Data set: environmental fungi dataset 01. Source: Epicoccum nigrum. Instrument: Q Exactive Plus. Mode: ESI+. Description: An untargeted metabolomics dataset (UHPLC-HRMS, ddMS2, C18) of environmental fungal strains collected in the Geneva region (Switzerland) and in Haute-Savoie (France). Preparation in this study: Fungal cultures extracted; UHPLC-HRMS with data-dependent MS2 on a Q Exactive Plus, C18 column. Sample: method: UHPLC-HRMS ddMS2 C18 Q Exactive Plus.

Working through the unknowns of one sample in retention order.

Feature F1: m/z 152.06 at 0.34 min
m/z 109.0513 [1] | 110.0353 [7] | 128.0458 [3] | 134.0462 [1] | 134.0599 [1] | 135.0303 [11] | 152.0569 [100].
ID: Unknown.

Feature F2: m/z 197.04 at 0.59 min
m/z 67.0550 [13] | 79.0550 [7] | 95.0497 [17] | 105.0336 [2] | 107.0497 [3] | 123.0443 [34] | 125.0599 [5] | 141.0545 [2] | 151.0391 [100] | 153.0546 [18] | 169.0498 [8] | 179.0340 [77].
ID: Fragments with one fitting formula: 123.0443 C7H7O2+, 95.0497 C6H7O+.

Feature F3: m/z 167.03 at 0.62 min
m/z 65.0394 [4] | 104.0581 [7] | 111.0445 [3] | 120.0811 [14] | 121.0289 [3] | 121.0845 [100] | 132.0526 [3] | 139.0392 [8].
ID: No confident match or formula.

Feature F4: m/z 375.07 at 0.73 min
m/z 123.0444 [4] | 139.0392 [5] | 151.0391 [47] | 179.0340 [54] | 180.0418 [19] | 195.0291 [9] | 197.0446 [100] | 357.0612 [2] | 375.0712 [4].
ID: Unknown.

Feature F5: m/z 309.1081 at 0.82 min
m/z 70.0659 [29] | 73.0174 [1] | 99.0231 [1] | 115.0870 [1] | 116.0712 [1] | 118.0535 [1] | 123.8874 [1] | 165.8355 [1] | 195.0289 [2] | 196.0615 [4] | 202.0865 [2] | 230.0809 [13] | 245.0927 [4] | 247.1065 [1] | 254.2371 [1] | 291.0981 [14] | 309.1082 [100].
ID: No confident match or formula.

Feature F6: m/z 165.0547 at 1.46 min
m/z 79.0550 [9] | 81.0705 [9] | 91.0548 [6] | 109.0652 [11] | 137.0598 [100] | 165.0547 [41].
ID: Fragments with one fitting formula: 109.0652 C7H9O+, 91.0548 C7H7+.

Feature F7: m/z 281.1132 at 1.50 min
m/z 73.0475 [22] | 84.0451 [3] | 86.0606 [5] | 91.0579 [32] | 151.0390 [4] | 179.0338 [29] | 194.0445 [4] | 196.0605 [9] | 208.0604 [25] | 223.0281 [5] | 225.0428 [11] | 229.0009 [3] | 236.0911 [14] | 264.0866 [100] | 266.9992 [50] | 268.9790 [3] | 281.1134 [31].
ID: Fragments with one fitting formula: 86.0606 C4H8NO+.

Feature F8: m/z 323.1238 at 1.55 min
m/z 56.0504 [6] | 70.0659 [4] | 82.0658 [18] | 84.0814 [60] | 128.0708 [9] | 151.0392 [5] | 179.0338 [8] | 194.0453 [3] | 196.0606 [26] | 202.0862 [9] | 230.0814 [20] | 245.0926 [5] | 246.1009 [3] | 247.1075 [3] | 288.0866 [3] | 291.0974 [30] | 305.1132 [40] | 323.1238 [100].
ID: Fragments with one fitting formula: 128.0708 C6H10NO2+.

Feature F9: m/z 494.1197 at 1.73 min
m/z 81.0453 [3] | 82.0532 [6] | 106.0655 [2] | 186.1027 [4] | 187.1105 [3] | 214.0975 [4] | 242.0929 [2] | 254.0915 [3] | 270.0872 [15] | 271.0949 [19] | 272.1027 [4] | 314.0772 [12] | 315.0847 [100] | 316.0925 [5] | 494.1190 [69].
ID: No annotation.

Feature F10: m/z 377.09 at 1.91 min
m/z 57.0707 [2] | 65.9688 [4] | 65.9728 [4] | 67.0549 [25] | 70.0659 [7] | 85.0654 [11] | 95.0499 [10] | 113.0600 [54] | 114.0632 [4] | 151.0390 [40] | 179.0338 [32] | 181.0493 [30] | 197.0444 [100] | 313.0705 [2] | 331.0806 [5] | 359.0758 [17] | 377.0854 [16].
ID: Fragments with one fitting formula: 113.0600 C6H9O2+, 85.0654 C5H9O+.

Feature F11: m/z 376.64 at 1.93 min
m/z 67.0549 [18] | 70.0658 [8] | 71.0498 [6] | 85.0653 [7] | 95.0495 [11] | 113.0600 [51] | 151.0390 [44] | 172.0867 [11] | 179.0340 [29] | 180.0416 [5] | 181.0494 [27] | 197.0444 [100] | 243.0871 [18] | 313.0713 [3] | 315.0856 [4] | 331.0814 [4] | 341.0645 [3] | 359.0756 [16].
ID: Fragments with one fitting formula: 172.0867 C10H10N3+, 151.0390 C8H7O3+, 113.0600 C6H9O2+, 95.0495 C6H7O+, 85.0653 C5H9O+.

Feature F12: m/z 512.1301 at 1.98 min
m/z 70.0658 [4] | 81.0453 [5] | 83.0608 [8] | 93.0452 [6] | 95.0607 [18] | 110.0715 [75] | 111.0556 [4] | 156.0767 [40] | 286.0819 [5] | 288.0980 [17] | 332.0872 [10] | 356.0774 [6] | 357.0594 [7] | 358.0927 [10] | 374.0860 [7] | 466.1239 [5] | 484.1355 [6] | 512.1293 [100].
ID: Fragments with one fitting formula: 156.0767 C6H10N3O2+, 111.0556 C5H7N2O+, 110.0715 C5H8N3+, 95.0607 C5H7N2+, 93.0452 C5H5N2+, 83.0608 C4H7N2+, 81.0453 C4H5N2+. Possible markers: 110.0715 (histidine immonium).

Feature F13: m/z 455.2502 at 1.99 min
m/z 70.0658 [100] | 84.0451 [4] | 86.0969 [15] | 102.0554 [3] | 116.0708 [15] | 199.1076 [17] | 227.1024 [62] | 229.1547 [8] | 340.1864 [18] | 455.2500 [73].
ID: Fragments with one fitting formula: 116.0708 C5H10NO2+, 86.0969 C5H12N+.

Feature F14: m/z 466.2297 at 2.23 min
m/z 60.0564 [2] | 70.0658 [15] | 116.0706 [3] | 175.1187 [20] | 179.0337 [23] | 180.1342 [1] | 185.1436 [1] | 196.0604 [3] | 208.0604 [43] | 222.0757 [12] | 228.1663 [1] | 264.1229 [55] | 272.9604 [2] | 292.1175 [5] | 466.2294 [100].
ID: Fragments with one fitting formula: 116.0706 C5H10NO2+.

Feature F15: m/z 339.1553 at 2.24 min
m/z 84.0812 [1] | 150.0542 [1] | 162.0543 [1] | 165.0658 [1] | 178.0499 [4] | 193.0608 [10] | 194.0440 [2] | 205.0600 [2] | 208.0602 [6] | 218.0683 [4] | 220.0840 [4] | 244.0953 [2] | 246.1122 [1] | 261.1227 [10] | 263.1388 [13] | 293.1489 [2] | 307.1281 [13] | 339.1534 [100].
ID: Fragments with one fitting formula: 165.0658 C8H9N2O2+, 84.0812 C5H10N+.

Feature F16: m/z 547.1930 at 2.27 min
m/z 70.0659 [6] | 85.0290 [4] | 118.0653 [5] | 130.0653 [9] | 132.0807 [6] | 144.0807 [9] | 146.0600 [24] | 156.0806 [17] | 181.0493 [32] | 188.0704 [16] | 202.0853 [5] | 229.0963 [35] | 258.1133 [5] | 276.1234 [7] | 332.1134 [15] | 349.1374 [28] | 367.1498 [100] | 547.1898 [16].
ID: Fragments with one fitting formula: 156.0806 C11H10N+, 146.0600 C9H8NO+, 144.0807 C10H10N+, 132.0807 C9H10N+, 130.0653 C9H8N+.

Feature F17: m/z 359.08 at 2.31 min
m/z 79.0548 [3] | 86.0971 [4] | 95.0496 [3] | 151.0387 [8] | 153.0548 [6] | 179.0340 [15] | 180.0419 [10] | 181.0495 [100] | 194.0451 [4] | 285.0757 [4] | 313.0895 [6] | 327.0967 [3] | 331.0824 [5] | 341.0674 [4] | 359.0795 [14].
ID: Fragments with one fitting formula: 153.0548 C8H9O3+.

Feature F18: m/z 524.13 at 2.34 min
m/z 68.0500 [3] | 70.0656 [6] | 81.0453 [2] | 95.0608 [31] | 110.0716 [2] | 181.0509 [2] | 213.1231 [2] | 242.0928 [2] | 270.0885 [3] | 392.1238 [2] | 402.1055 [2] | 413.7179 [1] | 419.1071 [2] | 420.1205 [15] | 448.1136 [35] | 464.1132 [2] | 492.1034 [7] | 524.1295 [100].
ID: Fragments with one fitting formula: 110.0716 C5H8N3+, 95.0608 C5H7N2+, 81.0453 C4H5N2+, 70.0656 C4H8N+, 68.0500 C4H6N+. Possible markers: 70.0656 (proline immonium).

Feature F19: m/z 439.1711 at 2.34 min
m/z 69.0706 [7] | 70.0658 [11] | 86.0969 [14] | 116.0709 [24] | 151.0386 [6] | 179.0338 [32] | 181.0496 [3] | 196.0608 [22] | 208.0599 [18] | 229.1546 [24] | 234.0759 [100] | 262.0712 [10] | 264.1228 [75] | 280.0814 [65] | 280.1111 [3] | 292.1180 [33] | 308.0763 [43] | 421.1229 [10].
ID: Fragments with one fitting formula: 116.0709 C5H10NO2+, 86.0969 C5H12N+.

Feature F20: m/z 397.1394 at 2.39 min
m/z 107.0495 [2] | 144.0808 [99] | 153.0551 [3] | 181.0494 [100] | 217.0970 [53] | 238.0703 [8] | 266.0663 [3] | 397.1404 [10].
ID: Fragments with one fitting formula: 144.0808 C10H10N+.

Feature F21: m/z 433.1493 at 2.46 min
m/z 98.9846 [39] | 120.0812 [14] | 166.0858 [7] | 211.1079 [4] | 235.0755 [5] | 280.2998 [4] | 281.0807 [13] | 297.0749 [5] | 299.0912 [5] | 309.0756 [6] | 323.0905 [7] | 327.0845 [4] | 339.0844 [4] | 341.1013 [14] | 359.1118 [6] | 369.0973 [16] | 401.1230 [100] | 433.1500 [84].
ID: Fragments with one fitting formula: 120.0812 C8H10N+.

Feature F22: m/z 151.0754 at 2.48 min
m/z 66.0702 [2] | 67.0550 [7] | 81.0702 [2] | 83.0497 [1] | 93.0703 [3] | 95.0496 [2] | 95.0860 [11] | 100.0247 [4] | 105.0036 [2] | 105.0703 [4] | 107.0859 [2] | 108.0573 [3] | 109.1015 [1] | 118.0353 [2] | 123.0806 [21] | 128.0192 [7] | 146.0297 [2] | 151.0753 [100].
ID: Fragments with one fitting formula: 123.0806 C8H11O+, 107.0859 C8H11+, 105.0703 C8H9+, 95.0860 C7H11+, 95.0496 C6H7O+, 93.0703 C7H9+, 83.0497 C5H7O+, 81.0702 C6H9+.

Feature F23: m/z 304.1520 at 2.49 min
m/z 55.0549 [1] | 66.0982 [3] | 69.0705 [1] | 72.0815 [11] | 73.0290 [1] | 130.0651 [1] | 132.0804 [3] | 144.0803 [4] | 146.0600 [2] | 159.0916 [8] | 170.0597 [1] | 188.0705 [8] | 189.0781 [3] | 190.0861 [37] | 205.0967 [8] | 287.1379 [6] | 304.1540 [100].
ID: Fragments with one fitting formula: 159.0916 C10H11N2+. Possible markers: 159.0916 (tryptophan immonium).

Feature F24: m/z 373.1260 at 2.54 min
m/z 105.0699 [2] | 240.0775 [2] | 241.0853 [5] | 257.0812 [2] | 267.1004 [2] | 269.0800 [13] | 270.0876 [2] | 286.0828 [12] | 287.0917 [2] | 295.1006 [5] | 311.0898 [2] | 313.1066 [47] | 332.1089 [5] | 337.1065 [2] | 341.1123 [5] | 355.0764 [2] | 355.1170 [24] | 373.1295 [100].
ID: Unassigned.

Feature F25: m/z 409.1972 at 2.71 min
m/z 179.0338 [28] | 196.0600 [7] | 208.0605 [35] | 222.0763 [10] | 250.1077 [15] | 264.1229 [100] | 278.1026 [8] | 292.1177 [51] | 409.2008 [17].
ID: Not annotated.
